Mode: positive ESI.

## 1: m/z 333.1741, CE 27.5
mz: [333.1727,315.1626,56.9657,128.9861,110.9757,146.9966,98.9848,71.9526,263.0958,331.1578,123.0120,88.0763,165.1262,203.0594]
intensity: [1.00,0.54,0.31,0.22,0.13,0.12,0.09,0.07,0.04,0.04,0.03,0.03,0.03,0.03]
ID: Reads as calcium adduct ion (CaC18H29O3+).

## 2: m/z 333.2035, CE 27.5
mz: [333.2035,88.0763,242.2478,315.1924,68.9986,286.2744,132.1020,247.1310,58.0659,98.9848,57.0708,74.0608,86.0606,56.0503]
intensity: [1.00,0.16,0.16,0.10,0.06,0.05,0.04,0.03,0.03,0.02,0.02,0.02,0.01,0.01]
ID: Mass differences fit H2O to 315.1924. Low-mass fragments fit 132.1020 C6H14NO2+, 88.0763 C4H10NO+, 86.0606 C4H8NO+. No confident formula. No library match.

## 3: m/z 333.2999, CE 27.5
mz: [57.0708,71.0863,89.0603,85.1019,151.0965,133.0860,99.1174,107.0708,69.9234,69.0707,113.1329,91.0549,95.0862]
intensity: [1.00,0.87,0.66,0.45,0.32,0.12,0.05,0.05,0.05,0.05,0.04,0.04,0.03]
assignment: ["C4H9+","C5H11+",null,"C6H13+","C6H15O4+",null,"C7H15+","C4H11O3+",null,"C5H9+",null,null,null]
ID: [M+H]+ of C19H40O4; a weak lead is 2-[2-(2-tridecoxyethoxy)ethoxy]ethanol, CCCCCCCCCCCCCOCCOCCOCCO or something close to it. Class: Organooxygen compounds.
Possible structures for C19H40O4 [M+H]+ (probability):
  2-[2-(2-tridecoxyethoxy)ethoxy]ethanol, CCCCCCCCCCCCCOCCOCCOCCO: 63%
  2-[2-[2-(11-methyldodecoxy)ethoxy]ethoxy]ethanol, CC(C)CCCCCCCCCCOCCOCCOCCO: 4%
  something else: 33%

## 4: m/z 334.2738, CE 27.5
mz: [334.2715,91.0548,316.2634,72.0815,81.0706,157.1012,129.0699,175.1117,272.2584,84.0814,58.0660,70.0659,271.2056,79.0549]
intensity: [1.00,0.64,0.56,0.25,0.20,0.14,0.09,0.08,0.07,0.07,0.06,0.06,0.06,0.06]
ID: Mass differences fit H2O to 316.2634. Low-mass fragments fit 129.0699 C10H9+, 91.0548 C7H7+, 84.0814 C5H10N+, 81.0706 C6H9+, 79.0549 C6H7+. Often a marker: 91.0548 (benzyl or tropylium); isomers are possible. No confident formula. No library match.

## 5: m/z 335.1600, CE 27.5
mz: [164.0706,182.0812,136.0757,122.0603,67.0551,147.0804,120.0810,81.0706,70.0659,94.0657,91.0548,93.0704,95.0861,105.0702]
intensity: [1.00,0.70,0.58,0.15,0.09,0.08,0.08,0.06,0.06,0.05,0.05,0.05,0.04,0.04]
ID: Ranked ion formulas (unconfirmed): C17H23N2O5+ 0.58. The first would be C17H22N2O5 as [M+H]+. Assuming C17H23N2O5+: assigned ions: 182.0812 C9H12NO3+, 164.0706 C9H10NO2+, 147.0804 C10H11O+, 136.0757 C8H10NO+, 122.0603 C7H8NO+, 120.0810 C8H10N+, 95.0861 C7H11+, 94.0657 C6H8N+, 93.0704 C7H9+, 91.0548 C7H7+, 81.0706 C6H9+, 70.0659 C4H8N+, 67.0551 C5H7+. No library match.

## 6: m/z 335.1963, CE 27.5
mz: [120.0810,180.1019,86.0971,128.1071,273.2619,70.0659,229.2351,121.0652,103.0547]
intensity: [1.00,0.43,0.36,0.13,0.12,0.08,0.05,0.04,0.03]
assignment: ["C8H10N+","C10H14NO2+","C5H12N+","C7H14NO+",null,"C4H8N+",null,null,null]
ID: [M+H]+ of C18H26N2O4; a weak lead is COC(=O)C(Cc1ccccc1)NC(=O)C(CC(C)C)NC(C)=O or something close to it. Class: Carboxylic acids and derivatives.
Possible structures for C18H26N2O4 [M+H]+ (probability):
  COC(=O)C(Cc1ccccc1)NC(=O)C(CC(C)C)NC(C)=O: 61%
  something else: 39%

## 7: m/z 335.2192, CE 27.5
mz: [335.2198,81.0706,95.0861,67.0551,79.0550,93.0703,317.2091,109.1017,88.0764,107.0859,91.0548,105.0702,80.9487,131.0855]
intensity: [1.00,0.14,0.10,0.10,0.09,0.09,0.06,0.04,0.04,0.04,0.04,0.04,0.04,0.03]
assignment: ["precursor","C6H9+","C7H11+","C5H7+","C6H7+","C7H9+","C18H30NaO3+ (H2O lost)","C8H13+",null,"C8H11+","C7H7+","C8H9+",null,"C10H11+"]
ID: C18H32NaO4+; most likely C18H32O4 as [M+Na]+. No structure assigned.

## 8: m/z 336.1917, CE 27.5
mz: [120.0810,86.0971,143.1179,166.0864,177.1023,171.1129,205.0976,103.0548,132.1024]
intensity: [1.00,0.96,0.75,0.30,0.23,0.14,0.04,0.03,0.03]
assignment: ["C8H10N+","C5H12N+","C7H15N2O+","C9H12NO2+","C10H13N2O+","C8H15N2O2+","C11H13N2O2+",null,null]
ID: [M+H]+ of C17H25N3O4; a weak lead is Gly-Leu-Phe, CC(C)CC(NC(=O)CN)C(=O)NC(Cc1ccccc1)C(=O)O or something close to it.
Possible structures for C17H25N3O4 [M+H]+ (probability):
  Gly-Leu-Phe, CC(C)CC(NC(=O)CN)C(=O)NC(Cc1ccccc1)C(=O)O: 29%
  Gly-Phe-Leu, CC(C)CC(NC(=O)C(Cc1ccccc1)NC(=O)CN)C(=O)O: 5%
  Gly-Phe-Ile, CCC(C)C(NC(=O)C(Cc1ccccc1)NC(=O)CN)C(=O)O: 5%
  Gly-Ile-Phe, CCC(C)C(NC(=O)CN)C(=O)NC(Cc1ccccc1)C(=O)O: 5%
  something else: 56%

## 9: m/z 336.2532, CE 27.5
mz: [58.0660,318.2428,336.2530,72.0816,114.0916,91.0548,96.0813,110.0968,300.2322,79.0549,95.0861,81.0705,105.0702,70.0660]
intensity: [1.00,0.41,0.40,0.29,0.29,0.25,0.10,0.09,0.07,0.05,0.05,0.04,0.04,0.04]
assignment: ["C3H8N+","C20H32NO2+ (H2O lost)","precursor","C4H10N+","C6H12NO+","C7H7+","C6H10N+","C7H12N+","C20H30NO+ (2 H2O lost)","C6H7+","C7H11+","C6H9+",null,null]
ID: C20H34NO3+; most likely C20H33NO3 as [M+H]+. No structure assigned.

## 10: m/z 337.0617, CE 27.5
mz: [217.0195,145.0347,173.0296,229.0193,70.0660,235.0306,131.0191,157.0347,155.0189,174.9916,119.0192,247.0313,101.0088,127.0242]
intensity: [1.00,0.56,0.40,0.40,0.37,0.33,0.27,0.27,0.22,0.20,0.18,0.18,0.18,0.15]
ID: No confident formula. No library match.

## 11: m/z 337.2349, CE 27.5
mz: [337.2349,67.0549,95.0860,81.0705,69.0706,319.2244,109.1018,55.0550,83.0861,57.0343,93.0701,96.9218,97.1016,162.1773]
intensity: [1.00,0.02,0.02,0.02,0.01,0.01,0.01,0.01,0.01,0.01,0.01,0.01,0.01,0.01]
assignment: ["precursor","C5H7+","C7H11+","C6H9+","C5H9+","C18H32NaO3+ (H2O lost)","C8H13+","C4H7+","C6H11+","C3H5O+","C7H9+",null,"C7H13+",null]
ID: Ion formula probably C18H34NaO4+. The call may need more than this one scan.

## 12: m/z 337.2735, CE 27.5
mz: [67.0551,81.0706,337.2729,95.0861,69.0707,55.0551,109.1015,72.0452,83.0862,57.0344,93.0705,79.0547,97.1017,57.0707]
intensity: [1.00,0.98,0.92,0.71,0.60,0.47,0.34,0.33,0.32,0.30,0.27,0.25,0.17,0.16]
assignment: ["C5H7+","C6H9+","precursor","C7H11+","C5H9+","C4H7+","C8H13+",null,"C6H11+","C3H5O+","C7H9+","C6H7+","C7H13+","C4H9+"]
ID: Likely the lipid MG 18:2 (C21H38O4, [M+H-H2O]+).

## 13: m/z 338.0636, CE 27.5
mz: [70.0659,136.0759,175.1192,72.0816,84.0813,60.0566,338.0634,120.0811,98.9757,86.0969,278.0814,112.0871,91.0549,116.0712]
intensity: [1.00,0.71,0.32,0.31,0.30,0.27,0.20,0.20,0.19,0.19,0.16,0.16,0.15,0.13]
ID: Ion formula probably C16H13NNaO6+.

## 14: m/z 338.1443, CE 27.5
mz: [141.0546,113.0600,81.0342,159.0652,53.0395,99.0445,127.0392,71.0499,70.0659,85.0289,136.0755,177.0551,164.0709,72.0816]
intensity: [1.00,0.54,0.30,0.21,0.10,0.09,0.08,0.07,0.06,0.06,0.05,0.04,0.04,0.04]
assignment: ["C7H9O3+","C6H9O2+","C5H5O+","C7H11O4+","C4H5+","C5H7O2+","C6H7O3+","C4H7O+",null,"C4H5O2+",null,"C10H9O3+",null,null]
ID: C13H24NO9+; most likely C13H20O9 as [M+NH4]+. No structure assigned.

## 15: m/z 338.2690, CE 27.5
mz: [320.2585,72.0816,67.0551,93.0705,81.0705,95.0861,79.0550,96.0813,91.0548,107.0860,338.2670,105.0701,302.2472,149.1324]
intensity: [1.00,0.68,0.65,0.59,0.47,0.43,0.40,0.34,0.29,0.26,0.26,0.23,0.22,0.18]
assignment: ["C20H34NO2+ (H2O lost)","C4H10N+","C5H7+","C7H9+","C6H9+","C7H11+","C6H7+","C6H10N+","C7H7+","C8H11+","precursor","C8H9+",null,"C11H17+"]
ID: C20H36NO3+; most likely C20H35NO3 as [M+H]+. No structure assigned.

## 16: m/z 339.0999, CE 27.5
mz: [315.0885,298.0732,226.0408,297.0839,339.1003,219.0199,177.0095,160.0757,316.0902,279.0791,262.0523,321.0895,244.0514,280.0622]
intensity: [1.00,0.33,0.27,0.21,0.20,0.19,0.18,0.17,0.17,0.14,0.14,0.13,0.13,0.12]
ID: Mass differences fit H2O to 321.0895, C2H4O2 to 279.0791. Low-mass fragments fit 160.0757 C10H10NO+. No confident formula. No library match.

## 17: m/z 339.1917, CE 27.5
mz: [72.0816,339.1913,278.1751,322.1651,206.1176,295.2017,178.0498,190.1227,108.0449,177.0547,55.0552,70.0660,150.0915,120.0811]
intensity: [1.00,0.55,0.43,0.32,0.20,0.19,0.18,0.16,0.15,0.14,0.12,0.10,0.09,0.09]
assignment: ["C4H10N+","precursor","C16H24NO3+ (CH3NO2 lost)","C17H24NO5+ (NH3 lost)","C12H16NO2+","C16H27N2O3+ (CO2 lost)","C9H8NO3+","C12H16NO+","C6H6NO+","C10H9O3+","C4H7+","C4H8N+","C9H12NO+","C8H10N+"]
ID: Ion formula probably C17H27N2O5+.

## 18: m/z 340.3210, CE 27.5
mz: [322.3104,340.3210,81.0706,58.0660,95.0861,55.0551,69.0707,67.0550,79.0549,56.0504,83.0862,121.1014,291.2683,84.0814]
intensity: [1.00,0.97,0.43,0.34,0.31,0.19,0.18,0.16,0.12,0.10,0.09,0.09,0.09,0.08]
assignment: ["C21H40NO+ (H2O lost)","precursor","C6H9+","C3H8N+","C7H11+","C4H7+","C5H9+","C5H7+","C6H7+","C3H6N+","C6H11+","C9H13+","C20H35O+ (CH7NO lost)","C5H10N+"]
ID: Tentatively the lipid SPB 21:2;O2 (C21H41NO2, [M+H]+).

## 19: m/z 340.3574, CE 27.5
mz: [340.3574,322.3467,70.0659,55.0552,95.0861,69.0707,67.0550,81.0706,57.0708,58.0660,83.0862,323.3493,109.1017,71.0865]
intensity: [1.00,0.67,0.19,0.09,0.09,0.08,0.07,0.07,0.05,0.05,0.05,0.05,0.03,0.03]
assignment: ["precursor","C22H44N+ (H2O lost)","C4H8N+","C4H7+","C7H11+","C5H9+","C5H7+","C6H9+","C4H9+","C3H8N+","C6H11+",null,"C8H13+",null]
ID: Tentatively the lipid SPB 22:1;O (C22H45NO, [M+H]+).

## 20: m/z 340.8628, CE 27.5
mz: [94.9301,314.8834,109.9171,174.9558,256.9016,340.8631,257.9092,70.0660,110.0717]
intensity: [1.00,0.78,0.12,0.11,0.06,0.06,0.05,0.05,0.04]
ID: Likely inorganic or metal-containing ion.

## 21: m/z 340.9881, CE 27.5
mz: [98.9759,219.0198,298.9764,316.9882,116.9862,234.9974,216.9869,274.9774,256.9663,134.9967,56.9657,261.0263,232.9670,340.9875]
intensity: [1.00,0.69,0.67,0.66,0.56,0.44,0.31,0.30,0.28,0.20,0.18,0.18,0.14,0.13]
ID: Likely inorganic or metal-containing ion.

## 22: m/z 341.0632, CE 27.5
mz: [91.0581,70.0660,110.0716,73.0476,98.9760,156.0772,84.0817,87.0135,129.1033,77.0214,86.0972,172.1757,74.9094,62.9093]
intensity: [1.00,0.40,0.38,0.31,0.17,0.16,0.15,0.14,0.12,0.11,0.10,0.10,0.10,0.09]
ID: Low-mass fragments fit 156.0772 C6H10N3O2+, 110.0716 C5H8N3+. Often a marker: 110.0716 (histidine immonium); isomers are possible. No confident formula. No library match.

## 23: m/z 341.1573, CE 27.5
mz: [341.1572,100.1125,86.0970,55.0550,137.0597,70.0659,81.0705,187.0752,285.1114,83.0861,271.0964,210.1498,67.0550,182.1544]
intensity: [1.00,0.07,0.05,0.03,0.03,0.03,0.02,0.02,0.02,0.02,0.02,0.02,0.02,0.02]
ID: Low-mass fragments fit 100.1125 C6H14N+, 86.0970 C5H12N+, 83.0861 C6H11+, 81.0705 C6H9+. Often a marker: 86.0970 (leucine or isoleucine immonium); isomers are possible. No confident formula. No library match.

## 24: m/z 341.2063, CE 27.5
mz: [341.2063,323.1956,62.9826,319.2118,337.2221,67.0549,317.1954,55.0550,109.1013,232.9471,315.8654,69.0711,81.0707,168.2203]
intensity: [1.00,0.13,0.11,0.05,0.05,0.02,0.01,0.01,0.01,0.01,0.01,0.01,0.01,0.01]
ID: Mass differences fit H2O to 323.1956. Low-mass fragments fit 109.1013 C8H13+, 67.0549 C5H7+. No confident formula. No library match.

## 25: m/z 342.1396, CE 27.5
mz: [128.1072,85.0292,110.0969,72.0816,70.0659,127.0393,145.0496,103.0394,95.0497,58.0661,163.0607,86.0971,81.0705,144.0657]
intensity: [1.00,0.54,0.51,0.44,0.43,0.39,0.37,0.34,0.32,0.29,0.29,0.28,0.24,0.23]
assignment: [null,"C4H5O2+",null,null,null,"C6H7O3+","C6H9O4+","C4H7O3+","C6H7O+",null,"C6H11O5+",null,"C6H9+",null]
ID: Ion formula probably C12H24NO10+.

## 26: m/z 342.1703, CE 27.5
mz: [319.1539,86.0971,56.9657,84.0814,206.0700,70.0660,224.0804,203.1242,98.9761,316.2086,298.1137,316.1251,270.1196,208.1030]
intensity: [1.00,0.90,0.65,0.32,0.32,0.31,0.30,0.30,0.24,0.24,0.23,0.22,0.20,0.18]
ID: Ion formula probably C20H24NO4+. Some main peaks are unassigned, so the spectrum may be mixed.

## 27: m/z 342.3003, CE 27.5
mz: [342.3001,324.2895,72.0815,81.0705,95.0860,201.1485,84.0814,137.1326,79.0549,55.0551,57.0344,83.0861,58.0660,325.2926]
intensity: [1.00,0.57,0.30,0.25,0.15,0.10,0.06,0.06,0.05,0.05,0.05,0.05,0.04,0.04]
assignment: ["precursor","C20H38NO2+ (H2O lost)","C4H10N+","C6H9+","C7H11+","C11H21O3+","C5H10N+","C10H17+","C6H7+","C4H7+","C3H5O+","C6H11+","C3H8N+",null]
ID: C20H40NO3+; most likely C20H39NO3 as [M+H]+. No structure assigned.

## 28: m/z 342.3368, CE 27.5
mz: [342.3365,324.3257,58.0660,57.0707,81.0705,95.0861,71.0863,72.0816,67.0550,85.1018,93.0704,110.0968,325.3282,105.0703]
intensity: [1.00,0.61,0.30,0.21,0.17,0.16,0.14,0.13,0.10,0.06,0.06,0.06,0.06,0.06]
assignment: ["precursor",null,null,"C4H9+","C6H9+","C7H11+","C5H11+",null,"C5H7+","C6H13+","C7H9+",null,null,"C8H9+"]
ID: The ion is C21H44NO2+.

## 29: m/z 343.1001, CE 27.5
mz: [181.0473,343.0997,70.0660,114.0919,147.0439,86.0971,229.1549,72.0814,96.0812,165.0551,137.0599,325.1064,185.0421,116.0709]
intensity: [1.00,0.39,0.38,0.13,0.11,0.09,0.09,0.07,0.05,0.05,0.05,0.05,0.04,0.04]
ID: Mass differences fit C6H10O5 to 181.0473. Low-mass fragments fit 114.0919 C6H12NO+, 96.0812 C6H10N+, 86.0971 C5H12N+, 72.0814 C4H10N+. No confident formula. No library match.
